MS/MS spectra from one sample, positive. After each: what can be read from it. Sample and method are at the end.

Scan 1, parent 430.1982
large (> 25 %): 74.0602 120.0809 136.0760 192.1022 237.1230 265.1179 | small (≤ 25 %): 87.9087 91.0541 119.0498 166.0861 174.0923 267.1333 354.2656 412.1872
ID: [M+H]+ of C22H27N3O6; probably Tyr-Thr-Phe, CC(O)C(NC(=O)C(N)Cc1ccc(O)cc1)C(=O)NC(Cc1ccccc1)C(=O)O or a near isomer. Class: Carboxylic acids and derivatives. It comes off at 233 s.
Ranked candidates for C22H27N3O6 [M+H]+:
  0.75 Tyr-Thr-Phe, CC(O)C(NC(=O)C(N)Cc1ccc(O)cc1)C(=O)NC(Cc1ccccc1)C(=O)O
  0.25 not listed

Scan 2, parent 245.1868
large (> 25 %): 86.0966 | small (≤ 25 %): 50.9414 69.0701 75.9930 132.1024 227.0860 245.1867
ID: Tentatively H-Leu-Ile-OH, CCC(C)C(NC(=O)C(N)CC(C)C)C(=O)O or a related isomer (C12H24N2O3, [M+H]+). It comes off at 223 s.
Ranked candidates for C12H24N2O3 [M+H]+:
  0.06 Isoleucylisoleucine, CCC(C)C(N)C(=O)NC(C(=O)O)C(C)CC
  0.05 Leucylleucine, CC(C)CC(N)C(=O)NC(CC(C)C)C(=O)O
  0.05 H-Leu-Ile-OH, CCC(C)C(NC(=O)C(N)CC(C)C)C(=O)O
  0.04 H-Ile-Leu-OH, CCC(C)C(N)C(=O)NC(CC(C)C)C(=O)O
  0.80 not listed

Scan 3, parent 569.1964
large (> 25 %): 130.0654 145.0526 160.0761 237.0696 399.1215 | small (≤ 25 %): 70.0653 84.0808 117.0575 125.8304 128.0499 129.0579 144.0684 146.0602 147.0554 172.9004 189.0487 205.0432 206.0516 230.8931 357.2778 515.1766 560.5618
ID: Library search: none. Tentative formulas, best first: C29H33N2O8S+, score 0.28. Low-mass fragments fit 130.0654 C9H8N+, 128.0499 C9H6N+. Often a marker: 130.0654 (indole methylene); isomers are possible. It comes off at 239 s.

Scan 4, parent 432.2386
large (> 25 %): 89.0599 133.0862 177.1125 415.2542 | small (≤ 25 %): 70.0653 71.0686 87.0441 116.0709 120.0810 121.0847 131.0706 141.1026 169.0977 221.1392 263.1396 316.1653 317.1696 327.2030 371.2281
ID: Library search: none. No formula scored well. Low-mass fragments fit 169.0977 C8H13N2O2+, 141.1026 C7H13N2O+, 133.0862 C6H13O3+, 120.0810 C8H10N+, 89.0599 C4H9O2+, 87.0441 C4H7O2+, 70.0653 C4H8N+. Often a marker: 133.0862 (polyethylene glycol unit), 89.0599 (polyethylene glycol unit); isomers are possible. It comes off at 238 s.

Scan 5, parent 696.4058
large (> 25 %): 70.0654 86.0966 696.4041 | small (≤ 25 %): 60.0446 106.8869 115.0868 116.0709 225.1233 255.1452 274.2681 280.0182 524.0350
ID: Likely formula C31H53N9O9 ([M+H]+, ion C31H54N9O9+). Class: Polypeptides. A better scan would help confirm this. It comes off at 253 s.

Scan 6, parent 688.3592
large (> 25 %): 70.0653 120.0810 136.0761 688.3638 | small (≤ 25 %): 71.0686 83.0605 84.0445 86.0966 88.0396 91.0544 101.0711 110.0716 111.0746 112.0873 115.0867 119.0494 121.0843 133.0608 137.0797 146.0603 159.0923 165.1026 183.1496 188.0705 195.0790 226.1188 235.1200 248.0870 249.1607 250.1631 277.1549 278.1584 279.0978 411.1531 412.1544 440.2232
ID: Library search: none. No formula scored well. Low-mass fragments fit 136.0761 C8H10NO+, 120.0810 C8H10N+, 115.0867 C5H11N2O+, 110.0716 C5H8N3+, 91.0544 C7H7+, 86.0966 C5H12N+, 84.0445 C4H6NO+, 70.0653 C4H8N+. Often a marker: 136.0761 (tyrosine immonium), 120.0810 (phenylalanine immonium), 110.0716 (histidine immonium); isomers are possible. It comes off at 213 s.

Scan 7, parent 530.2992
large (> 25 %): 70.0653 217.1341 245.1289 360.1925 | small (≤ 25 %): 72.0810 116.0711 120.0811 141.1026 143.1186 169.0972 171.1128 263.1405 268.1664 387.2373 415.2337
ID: Likely formula C27H39N5O6 ([M+H]+, ion C27H40N5O6+). Class: Polypeptides. It comes off at 252 s.
Ranked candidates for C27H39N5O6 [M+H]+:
  0.30 CC(NC(=O)C(N)C(C)C)C(=O)N1CCCC1C(=O)NC(Cc1ccccc1)C(=O)N1CCCC1C(=O)O
  0.70 not listed

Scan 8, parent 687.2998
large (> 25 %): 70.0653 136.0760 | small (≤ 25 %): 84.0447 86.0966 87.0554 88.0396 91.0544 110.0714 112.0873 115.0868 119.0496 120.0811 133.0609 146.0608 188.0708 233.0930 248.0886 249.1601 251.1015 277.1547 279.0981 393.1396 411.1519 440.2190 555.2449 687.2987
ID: Likely formula C32H42N6O11 ([M+H]+, ion C32H43N6O11+). A better scan would help confirm this. It comes off at 213 s.
Ranked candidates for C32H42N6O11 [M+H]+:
  0.30 CC(C)CC(NC(=O)C(N)Cc1ccc(O)cc1)C(=O)NC(Cc1ccc(O)cc1)C(=O)NC(CC(=O)O)C(=O)NC(CC(N)=O)C(=O)O
  0.04 CCC(C)C(NC(=O)C(N)Cc1ccc(O)cc1)C(=O)NC(Cc1ccc(O)cc1)C(=O)NC(CC(=O)O)C(=O)NC(CC(N)=O)C(=O)O (in silico)
  0.66 not listed

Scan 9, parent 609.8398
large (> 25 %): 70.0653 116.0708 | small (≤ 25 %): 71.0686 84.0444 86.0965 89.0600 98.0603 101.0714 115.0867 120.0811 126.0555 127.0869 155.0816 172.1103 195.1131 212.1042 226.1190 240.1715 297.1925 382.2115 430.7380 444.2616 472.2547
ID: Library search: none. No formula scored well. Low-mass fragments fit 155.0816 C7H11N2O2+, 127.0869 C6H11N2O+, 126.0555 C6H8NO2+, 120.0811 C8H10N+, 116.0708 C5H10NO2+, 115.0867 C5H11N2O+, 98.0603 C5H8NO+, 70.0653 C4H8N+. Often a marker: 70.0653 (proline immonium); isomers are possible. It comes off at 261 s.

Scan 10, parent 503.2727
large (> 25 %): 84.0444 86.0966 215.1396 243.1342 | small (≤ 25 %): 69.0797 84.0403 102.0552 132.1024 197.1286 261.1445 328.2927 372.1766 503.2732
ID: Tentatively CC(C)CC(N)C(=O)NC(CCC(=O)O)C(=O)NC(CCC(=O)O)C(=O)NC(CC(C)C)C(=O)O or a related isomer (C22H38N4O9, [M+H]+). Class: Polypeptides. It comes off at 232 s.
Ranked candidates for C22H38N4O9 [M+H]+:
  0.34 CC(C)CC(N)C(=O)NC(CCC(=O)O)C(=O)NC(CCC(=O)O)C(=O)NC(CC(C)C)C(=O)O
  0.66 not listed

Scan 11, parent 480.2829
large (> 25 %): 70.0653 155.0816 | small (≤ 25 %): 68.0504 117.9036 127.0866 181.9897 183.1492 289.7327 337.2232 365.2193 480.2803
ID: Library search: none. Tentative formulas, best first: C23H38N5O6+, score 0.23. Low-mass fragments fit 155.0816 C7H11N2O2+, 127.0866 C6H11N2O+, 70.0653 C4H8N+. Often a marker: 70.0653 (proline immonium); isomers are possible. It comes off at 235 s.

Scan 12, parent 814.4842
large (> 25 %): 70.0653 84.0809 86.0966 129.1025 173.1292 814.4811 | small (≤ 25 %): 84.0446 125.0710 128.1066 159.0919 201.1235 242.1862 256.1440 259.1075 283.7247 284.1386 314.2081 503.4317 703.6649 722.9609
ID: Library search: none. No formula scored well. Low-mass fragments fit 173.1292 C8H17N2O2+, 159.0919 C10H11N2+, 129.1025 C6H13N2O+, 125.0710 C6H9N2O+, 86.0966 C5H12N+, 84.0809 C5H10N+, 84.0446 C4H6NO+, 70.0653 C4H8N+. Often a marker: 159.0919 (tryptophan immonium), 86.0966 (leucine or isoleucine immonium), 84.0809 (lysine or pipecolate immonium); isomers are possible. It comes off at 254 s.

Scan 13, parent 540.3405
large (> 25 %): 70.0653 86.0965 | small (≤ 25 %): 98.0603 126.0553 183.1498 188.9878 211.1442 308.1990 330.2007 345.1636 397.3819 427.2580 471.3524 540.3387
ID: Tentatively CCC(C)C(N)C(=O)N1CCCC1C(=O)N1CCCC1C(=O)NC(CC(C)C)C(=O)NC(C(=O)O)C(C)O or a related isomer (C26H45N5O7, [M+H]+). Class: Polypeptides. It comes off at 245 s.
Ranked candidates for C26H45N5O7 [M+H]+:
  0.28 CCC(C)C(N)C(=O)N1CCCC1C(=O)N1CCCC1C(=O)NC(CC(C)C)C(=O)NC(C(=O)O)C(C)O
  0.03 CCC(C)C(N)C(=O)N1CCCC1C(=O)N1CCCC1C(=O)NC(C(=O)NC(C(=O)O)C(C)O)C(C)CC (in silico)
  0.03 CC(C)CC(N)C(=O)N1CCCC1C(=O)N1CCCC1C(=O)NC(CC(C)C)C(=O)NC(C(=O)O)C(C)O (in silico)
  0.66 not listed

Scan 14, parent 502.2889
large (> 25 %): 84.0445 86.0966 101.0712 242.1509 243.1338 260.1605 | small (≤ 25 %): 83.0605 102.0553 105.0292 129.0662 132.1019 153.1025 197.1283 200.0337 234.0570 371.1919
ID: Likely formula C22H39N5O8 ([M+H]+, ion C22H40N5O8+). It comes off at 225 s.

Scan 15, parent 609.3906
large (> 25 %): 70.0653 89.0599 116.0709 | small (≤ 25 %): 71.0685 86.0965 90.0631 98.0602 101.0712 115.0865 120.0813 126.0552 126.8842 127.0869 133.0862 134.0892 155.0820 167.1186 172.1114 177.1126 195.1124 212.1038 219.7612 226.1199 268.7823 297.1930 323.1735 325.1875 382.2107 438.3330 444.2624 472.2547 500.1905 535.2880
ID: Ion formula probably C26H58NO14+. The selected precursor is its M+1 isotope peak. It comes off at 260 s.

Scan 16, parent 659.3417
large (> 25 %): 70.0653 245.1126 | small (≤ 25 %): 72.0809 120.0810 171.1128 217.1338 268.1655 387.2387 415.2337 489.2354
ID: [M+H]+ of C32H46N6O9; probably CC(NC(=O)C(N)C(C)C)C(=O)N1CCCC1C(=O)NC(Cc1ccccc1)C(=O)N1CCCC1C(=O)NC(CCC(=O)O)C(=O)O or a near isomer. It comes off at 244 s.
Ranked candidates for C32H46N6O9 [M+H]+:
  0.74 CC(NC(=O)C(N)C(C)C)C(=O)N1CCCC1C(=O)NC(Cc1ccccc1)C(=O)N1CCCC1C(=O)NC(CCC(=O)O)C(=O)O
  0.26 not listed

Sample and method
Organism or sample type: Homo sapiens
Mass spectrometer: Q Exactive
Sample metadata: clinical group: cystic fibrosis
Dataset: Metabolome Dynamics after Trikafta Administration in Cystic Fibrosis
Keywords: Cystic fibrosis, TRIKAFTA
MassIVE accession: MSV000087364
